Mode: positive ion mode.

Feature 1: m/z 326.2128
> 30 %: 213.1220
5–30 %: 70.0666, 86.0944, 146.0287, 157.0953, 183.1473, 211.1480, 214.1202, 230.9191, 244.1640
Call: Tentative composition C21H28NO2+. This scan alone may not settle the call. Some main peaks are unassigned, so the spectrum may be mixed. tR 118 s.

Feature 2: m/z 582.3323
> 30 %: 215.1408
5–30 %: 84.0808 [C5H10N+], 129.1006, 150.0972, 167.0851 [C13H11+], 169.1323, 174.0665 [C9H8N3O+], 214.0753, 438.2422, 484.2393 [C21H34N5O8+ loss of C5H10N2]
Call: Likely formula C26H43N7O8 ([M+H]+, ion C26H44N7O8+). Class: Polypeptides. This scan alone may not settle the call. (p = 0.89). tR 116 s.
Chance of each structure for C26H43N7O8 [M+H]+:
- 0.14 CC(C)C(NC(=O)C1CCCN1C(=O)C(CCCCN)NC(=O)C(CCC(N)=O)NC(=O)C1CCC(=O)N1)C(=O)O (in silico)
- 0.86 none of these

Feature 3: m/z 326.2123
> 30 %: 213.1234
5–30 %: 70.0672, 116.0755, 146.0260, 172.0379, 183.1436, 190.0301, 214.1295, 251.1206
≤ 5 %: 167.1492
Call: Tentative composition C21H28NO2+. This scan alone may not settle the call. Some main peaks are unassigned, so the spectrum may be mixed. tR 109 s.

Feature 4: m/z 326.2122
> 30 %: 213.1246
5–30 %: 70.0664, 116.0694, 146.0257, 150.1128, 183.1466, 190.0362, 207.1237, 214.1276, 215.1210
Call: Tentative composition C21H28NO2+. This scan alone may not settle the call. Some main peaks are unassigned, so the spectrum may be mixed. tR 116 s.

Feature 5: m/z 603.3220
> 30 %: 244.1287 [C10H18N3O4+]
5–30 %: 136.0784, 147.0764 [C5H11N2O3+], 169.1351 [C9H17N2O+], 197.1281 [C10H17N2O2+], 233.1301, 245.1302, 261.1247, 360.1930, 407.1949
Call: Likely CC(C)C(N)C(=O)N1CCCC1C(=O)NC(Cc1ccc(O)cc1)C(=O)N1CCCC1C(=O)NC(CCC(N)=O)C(=O)O or a close isomer (C29H42N6O8, [M+H]+). Class: Polypeptides. (p = 0.77). tR 128 s.
Chance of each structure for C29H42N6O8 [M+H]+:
- 0.77 CC(C)C(N)C(=O)N1CCCC1C(=O)NC(Cc1ccc(O)cc1)C(=O)N1CCCC1C(=O)NC(CCC(N)=O)C(=O)O
- 0.23 none of these

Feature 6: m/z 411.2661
> 30 %: 147.0758 [C5H11N2O3+], 213.1211, 244.1273 [C10H18N3O4+]
5–30 %: 116.0708 [C5H10NO2+], 130.0526, 143.1156, 171.1508 [C9H19N2O+], 214.1230, 227.1068, 312.1936 [C15H26N3O4+ loss of C5H9NO]
Call: [M+H]+ of C20H34N4O5; a weak lead is CC(C)C(N)C(=O)NC(C(=O)N1CCCC1C(=O)N1CCCC1C(=O)O)C(C)C or something close to it. This scan alone may not settle the call. (p = 0.56). tR 120 s.
Chance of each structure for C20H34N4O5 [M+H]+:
- 0.56 CC(C)C(N)C(=O)NC(C(=O)N1CCCC1C(=O)N1CCCC1C(=O)O)C(C)C
- 0.44 none of these

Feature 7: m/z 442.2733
> 30 %: 230.1134 [C9H16N3O4+]
5–30 %: 70.0666 [C4H8N+], 140.0687, 147.0757 [C5H11N2O3+], 173.1279 [C8H17N2O2+], 184.1053, 185.1658 [C10H21N2O+], 213.0891, 215.1380 [C10H19N2O3+], 244.1273
Call: Likely formula C20H35N5O6 ([M+H]+, ion C20H36N5O6+). (p = 0.83). tR 111 s.

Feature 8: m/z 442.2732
> 30 %: 230.1132 [C9H16N3O4+], 244.1289 [C10H18N3O4+]
5–30 %: 86.0962 [C5H12N+], 133.0631, 147.0749, 173.1264, 185.1630, 213.0860 [C9H13N2O4+], 231.1146
≤ 5 %: 233.0708 [C15H9N2O+]
Call: Likely formula C20H35N5O6 ([M+H]+, ion C20H36N5O6+). (p = 0.85). tR 115 s.
Chance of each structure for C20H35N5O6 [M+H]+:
- 0.06 CCC(C)C(N)C(=O)NC(C(=O)N1CCCC1C(=O)NC(CC(N)=O)C(=O)O)C(C)C (in silico)
- 0.04 CC(C)CC(N)C(=O)NC(C(=O)N1CCCC1C(=O)NC(CC(N)=O)C(=O)O)C(C)C (in silico)
- 0.90 none of these

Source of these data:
Source: Pseudomonas aeruginosa
MS platform: microTOF LC
Preparation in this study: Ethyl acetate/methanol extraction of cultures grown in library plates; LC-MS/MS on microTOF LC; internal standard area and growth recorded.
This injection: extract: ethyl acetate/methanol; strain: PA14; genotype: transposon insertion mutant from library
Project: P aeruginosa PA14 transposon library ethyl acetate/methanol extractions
Tags: proteomics
